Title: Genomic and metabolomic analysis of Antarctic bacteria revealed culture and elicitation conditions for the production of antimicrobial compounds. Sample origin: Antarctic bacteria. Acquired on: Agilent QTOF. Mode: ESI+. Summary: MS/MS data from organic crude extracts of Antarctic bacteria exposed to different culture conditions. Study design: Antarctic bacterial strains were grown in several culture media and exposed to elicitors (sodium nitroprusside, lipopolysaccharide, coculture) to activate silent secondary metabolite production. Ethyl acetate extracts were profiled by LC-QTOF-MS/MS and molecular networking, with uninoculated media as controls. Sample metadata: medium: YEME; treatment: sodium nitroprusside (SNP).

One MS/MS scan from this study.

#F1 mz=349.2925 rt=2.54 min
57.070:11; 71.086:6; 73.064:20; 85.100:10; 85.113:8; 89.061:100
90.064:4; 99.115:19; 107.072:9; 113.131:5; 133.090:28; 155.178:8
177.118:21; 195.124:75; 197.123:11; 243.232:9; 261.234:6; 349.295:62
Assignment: Composition C19H41O5+; not identified further. Class: Organooxygen compounds. A better scan would help confirm this. Estimated probability 0.97.
Peak formulas, by exact mass: 57.070: C4H9+; 71.086: C5H11+; 73.064: C4H9O+; 85.100: C6H13+; 99.115: C7H15+; 113.131: C8H17+; 155.178: C11H23+; 195.124: C8H19O5+; 243.232: C15H31O2+; 349.295: precursor
